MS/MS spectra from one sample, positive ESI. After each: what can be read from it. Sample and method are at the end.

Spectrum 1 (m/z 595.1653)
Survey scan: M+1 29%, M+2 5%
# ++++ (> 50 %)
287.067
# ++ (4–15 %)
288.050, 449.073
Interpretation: Best ion formula, uncertain: C27H31O15+. This scan alone may not settle the call. Some main peaks are unassigned, so the spectrum may be mixed. tR 21.9 min. CE 35.

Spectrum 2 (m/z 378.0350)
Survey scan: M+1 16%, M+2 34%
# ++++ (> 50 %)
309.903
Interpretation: Likely inorganic or metal-containing ion. This scan alone may not settle the call. (p = 0.78). tR 21.0 min. CE 35.

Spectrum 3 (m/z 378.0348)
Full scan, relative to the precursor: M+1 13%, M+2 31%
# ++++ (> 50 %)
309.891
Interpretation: Likely inorganic or metal-containing ion. This scan alone may not settle the call. (p = 0.78). tR 22.1 min. CE 35.

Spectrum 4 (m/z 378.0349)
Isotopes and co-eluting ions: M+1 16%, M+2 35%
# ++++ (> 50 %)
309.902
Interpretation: Likely inorganic or metal-containing ion. This scan alone may not settle the call. (p = 0.78). tR 22.0 min. CE 35.

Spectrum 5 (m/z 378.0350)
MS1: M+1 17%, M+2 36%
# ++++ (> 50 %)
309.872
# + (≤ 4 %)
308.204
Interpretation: Likely inorganic or metal-containing ion. This scan alone may not settle the call. (p = 0.78). tR 20.9 min. CE 35.

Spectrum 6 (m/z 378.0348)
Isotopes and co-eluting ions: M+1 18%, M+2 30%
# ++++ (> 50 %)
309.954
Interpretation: Likely inorganic or metal-containing ion. This scan alone may not settle the call. (p = 0.78). tR 21.5 min. CE 35.

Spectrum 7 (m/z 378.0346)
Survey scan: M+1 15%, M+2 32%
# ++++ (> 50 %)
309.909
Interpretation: Likely inorganic or metal-containing ion. This scan alone may not settle the call. (p = 0.78). tR 21.5 min. CE 35.

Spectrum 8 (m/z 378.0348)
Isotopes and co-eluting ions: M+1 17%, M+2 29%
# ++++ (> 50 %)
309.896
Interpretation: Likely inorganic or metal-containing ion. This scan alone may not settle the call. (p = 0.78). tR 21.7 min. CE 35.

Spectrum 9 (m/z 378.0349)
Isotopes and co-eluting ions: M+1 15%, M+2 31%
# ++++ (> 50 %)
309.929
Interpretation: Likely inorganic or metal-containing ion. This scan alone may not settle the call. (p = 0.78). tR 22.5 min. CE 35.

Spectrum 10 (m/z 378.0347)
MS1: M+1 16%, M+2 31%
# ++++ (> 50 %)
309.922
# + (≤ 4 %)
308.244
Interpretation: Likely inorganic or metal-containing ion. This scan alone may not settle the call. (p = 0.78). tR 21.9 min. CE 35.

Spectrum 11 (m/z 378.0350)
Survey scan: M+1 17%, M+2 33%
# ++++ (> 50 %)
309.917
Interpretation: Likely inorganic or metal-containing ion. This scan alone may not settle the call. (p = 0.78). tR 20.9 min. CE 35.

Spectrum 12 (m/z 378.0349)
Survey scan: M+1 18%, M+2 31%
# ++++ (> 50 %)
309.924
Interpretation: Likely inorganic or metal-containing ion. This scan alone may not settle the call. (p = 0.78). tR 22.6 min. CE 35.

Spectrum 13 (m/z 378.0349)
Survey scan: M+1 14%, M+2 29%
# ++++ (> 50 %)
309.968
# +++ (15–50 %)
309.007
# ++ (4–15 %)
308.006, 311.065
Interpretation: Likely inorganic or metal-containing ion. This scan alone may not settle the call. (p = 0.78). tR 21.8 min. CE 35.

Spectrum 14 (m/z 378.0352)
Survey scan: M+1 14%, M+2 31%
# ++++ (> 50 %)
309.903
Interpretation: Likely inorganic or metal-containing ion. This scan alone may not settle the call. (p = 0.78). tR 21.0 min. CE 35.

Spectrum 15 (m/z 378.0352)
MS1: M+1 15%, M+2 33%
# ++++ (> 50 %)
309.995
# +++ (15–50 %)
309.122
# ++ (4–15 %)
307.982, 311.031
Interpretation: Likely inorganic or metal-containing ion. This scan alone may not settle the call. (p = 0.78). tR 20.6 min. CE 35.

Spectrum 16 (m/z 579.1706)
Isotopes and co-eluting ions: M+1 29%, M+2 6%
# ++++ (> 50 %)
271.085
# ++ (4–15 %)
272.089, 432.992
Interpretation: Best ion formula, uncertain: C27H31O14+. This scan alone may not settle the call. Some main peaks are unassigned, so the spectrum may be mixed. tR 23.2 min. CE 35.

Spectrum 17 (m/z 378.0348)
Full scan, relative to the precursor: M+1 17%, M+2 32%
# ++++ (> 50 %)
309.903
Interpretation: Likely inorganic or metal-containing ion. This scan alone may not settle the call. (p = 0.78). tR 20.9 min. CE 35.

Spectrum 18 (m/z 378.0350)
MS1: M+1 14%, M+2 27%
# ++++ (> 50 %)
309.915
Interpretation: Likely inorganic or metal-containing ion. This scan alone may not settle the call. (p = 0.78). tR 22.1 min. CE 35.

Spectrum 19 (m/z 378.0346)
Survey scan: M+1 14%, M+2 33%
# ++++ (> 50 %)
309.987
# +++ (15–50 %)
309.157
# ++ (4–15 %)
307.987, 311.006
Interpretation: Likely inorganic or metal-containing ion. (p = 0.80). tR 22.6 min. CE 35.

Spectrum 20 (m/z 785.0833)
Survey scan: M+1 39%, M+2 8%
# ++++ (> 50 %)
319.032 [C11H11O11+], 337.035
# +++ (15–50 %)
261.007 [C5H9O12+], 278.952, 445.102
# ++ (4–15 %)
233.174, 272.969, 277.133, 303.115 [C24H15+], 338.148, 427.119 [C26H19O6+], 463.108, 489.003 [C13H13O20+], 615.016
Interpretation: Best ion formula, uncertain: C34H25O22+. This scan alone may not settle the call. (p = 0.80). tR 22.1 min. CE 35.

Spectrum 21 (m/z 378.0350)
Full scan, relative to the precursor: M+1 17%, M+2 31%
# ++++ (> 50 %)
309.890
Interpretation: Likely inorganic or metal-containing ion. This scan alone may not settle the call. (p = 0.78). tR 21.2 min. CE 35.

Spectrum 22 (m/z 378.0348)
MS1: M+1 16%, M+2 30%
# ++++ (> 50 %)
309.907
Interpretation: Likely inorganic or metal-containing ion. This scan alone may not settle the call. (p = 0.78). tR 21.2 min. CE 35.

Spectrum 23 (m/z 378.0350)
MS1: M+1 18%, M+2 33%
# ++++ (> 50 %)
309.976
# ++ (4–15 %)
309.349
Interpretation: Likely inorganic or metal-containing ion. This scan alone may not settle the call. (p = 0.78). tR 20.8 min. CE 35.

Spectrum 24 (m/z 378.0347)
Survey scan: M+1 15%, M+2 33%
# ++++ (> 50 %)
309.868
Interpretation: Likely inorganic or metal-containing ion. This scan alone may not settle the call. (p = 0.78). tR 21.8 min. CE 35.

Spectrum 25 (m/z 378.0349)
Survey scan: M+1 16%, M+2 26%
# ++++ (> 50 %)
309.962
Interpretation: Likely inorganic or metal-containing ion. This scan alone may not settle the call. (p = 0.78). tR 21.0 min. CE 35.

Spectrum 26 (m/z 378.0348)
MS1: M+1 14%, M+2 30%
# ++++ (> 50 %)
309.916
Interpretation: Likely inorganic or metal-containing ion. This scan alone may not settle the call. (p = 0.78). tR 22.2 min. CE 35.

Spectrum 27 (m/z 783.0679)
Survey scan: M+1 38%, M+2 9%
# ++++ (> 50 %)
303.052 [C15H11O7+]
# +++ (15–50 %)
277.018 [C9H9O10+], 337.061, 463.015 [C19H11O14+]
# ++ (4–15 %)
257.131, 259.078, 275.113, 278.181, 285.155, 304.095, 319.046 [C15H11O8+], 429.129, 445.102, 764.991
Interpretation: Best ion formula, uncertain: C34H23O22+. This scan alone may not settle the call. (p = 0.73). tR 20.7 min. CE 35.

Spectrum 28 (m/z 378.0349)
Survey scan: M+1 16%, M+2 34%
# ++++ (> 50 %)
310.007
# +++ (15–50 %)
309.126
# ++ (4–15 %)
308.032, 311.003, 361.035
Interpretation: Likely inorganic or metal-containing ion. This scan alone may not settle the call. (p = 0.78). tR 22.2 min. CE 35.

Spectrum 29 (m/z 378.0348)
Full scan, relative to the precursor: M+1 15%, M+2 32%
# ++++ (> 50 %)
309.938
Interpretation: Likely inorganic or metal-containing ion. This scan alone may not settle the call. (p = 0.78). tR 21.9 min. CE 35.

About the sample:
Listed for the study as a whole: Jatropha curcas, blank sample
Instrument: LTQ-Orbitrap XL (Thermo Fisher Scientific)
This injection: organism: Jatropha curcas; tissue: fruit; dev stage: stage 1 (female flower-buds); isolate: KDRI2022_SE15_JC0001
Study: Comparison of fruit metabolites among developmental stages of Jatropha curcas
